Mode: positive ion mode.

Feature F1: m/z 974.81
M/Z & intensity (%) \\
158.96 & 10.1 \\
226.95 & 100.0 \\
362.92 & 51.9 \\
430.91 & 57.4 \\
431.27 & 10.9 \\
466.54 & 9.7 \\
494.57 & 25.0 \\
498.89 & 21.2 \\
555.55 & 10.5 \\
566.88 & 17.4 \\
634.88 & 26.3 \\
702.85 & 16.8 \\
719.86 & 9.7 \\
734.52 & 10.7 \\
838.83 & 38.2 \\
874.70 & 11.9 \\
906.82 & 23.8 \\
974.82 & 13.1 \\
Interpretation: Ion formula C52H112NO14+; adduct and structure open. This ion alone may not settle the call. Eluted at 7.1 min.

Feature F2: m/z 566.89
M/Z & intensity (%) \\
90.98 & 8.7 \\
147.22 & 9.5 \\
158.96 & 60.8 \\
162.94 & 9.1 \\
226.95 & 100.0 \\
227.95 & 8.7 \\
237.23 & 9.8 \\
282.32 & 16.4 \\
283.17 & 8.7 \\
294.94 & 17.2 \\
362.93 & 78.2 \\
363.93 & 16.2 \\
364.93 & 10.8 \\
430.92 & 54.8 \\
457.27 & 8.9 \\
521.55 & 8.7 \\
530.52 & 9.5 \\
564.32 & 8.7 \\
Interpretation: Likely inorganic or metal-containing ion. This scan alone may not settle the call. Estimated probability 0.67. Eluted at 7.3 min.

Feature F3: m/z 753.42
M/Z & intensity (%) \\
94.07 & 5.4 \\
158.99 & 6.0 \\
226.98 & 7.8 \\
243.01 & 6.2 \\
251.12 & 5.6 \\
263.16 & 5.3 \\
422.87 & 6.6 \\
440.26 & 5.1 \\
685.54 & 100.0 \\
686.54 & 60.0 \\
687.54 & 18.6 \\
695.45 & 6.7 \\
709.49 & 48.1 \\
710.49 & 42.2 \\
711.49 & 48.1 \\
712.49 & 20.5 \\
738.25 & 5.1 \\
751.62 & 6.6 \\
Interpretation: Tentative composition C37H63KN4NaO8+. This ion alone may not settle the call. Eluted at 7.5 min.

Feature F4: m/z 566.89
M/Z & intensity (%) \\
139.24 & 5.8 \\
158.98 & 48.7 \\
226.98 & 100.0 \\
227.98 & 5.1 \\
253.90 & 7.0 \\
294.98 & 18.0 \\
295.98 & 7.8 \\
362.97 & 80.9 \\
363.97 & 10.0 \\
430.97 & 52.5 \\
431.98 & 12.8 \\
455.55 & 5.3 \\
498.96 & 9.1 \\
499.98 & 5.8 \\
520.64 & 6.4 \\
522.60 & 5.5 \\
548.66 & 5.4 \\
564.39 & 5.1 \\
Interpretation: Likely inorganic or metal-containing ion. This scan alone may not settle the call. Estimated probability 0.62. Eluted at 7.8 min.

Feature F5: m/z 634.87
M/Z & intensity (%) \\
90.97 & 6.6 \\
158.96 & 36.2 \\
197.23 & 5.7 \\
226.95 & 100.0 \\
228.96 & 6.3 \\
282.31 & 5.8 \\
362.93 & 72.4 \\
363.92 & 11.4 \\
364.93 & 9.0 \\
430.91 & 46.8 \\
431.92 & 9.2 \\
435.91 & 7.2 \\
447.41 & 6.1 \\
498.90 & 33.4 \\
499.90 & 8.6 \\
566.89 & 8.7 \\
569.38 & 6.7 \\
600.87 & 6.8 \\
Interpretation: Likely inorganic or metal-containing ion. This scan alone may not settle the call. Estimated probability 0.74. Eluted at 8.0 min.

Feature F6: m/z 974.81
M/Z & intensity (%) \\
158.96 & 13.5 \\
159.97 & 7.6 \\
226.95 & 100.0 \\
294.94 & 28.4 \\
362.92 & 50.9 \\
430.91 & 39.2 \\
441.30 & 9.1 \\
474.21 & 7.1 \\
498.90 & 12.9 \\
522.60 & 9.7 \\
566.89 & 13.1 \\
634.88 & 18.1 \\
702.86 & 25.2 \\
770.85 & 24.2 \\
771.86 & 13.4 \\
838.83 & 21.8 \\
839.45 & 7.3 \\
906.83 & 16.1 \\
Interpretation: Tentative composition C63H108NO6+. This scan alone may not settle the call. Eluted at 8.7 min.

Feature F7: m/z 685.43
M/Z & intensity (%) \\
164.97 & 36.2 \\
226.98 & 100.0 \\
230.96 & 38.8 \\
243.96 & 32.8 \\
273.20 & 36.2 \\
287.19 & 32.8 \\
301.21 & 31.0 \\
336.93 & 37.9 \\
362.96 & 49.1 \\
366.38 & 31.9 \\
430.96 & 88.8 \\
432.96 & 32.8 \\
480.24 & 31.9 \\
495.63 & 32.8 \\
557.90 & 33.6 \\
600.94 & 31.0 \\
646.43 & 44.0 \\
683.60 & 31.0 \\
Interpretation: Tentative composition C42H63NaO4P+. This ion alone may not settle the call. Eluted at 9.1 min.

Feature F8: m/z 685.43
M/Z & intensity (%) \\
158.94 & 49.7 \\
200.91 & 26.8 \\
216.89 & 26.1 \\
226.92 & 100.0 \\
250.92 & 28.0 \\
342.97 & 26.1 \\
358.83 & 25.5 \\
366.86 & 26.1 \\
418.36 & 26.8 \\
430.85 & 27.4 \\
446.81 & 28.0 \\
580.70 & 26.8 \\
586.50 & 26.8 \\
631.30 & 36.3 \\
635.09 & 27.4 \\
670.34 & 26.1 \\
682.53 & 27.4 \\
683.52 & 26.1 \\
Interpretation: Tentative composition C42H63NaO4P+. This ion alone may not settle the call. Eluted at 10.1 min.

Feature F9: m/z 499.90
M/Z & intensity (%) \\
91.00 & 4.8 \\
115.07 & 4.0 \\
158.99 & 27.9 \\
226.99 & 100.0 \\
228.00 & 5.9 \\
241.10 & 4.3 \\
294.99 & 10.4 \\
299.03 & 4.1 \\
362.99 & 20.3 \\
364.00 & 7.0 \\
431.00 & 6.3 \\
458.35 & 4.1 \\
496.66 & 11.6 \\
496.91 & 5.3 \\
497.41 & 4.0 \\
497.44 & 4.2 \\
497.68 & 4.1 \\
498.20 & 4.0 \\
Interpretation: Likely inorganic or metal-containing ion. This scan alone may not settle the call. Estimated probability 0.55. Eluted at 10.3 min.

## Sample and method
Sample origin: Cyanobacteria
MS platform: maXis
Preparation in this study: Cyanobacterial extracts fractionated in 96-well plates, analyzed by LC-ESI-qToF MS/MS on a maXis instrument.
Run details: method: LC-ESI-qToF MS/MS, maXis
Title: Cyanobacteria
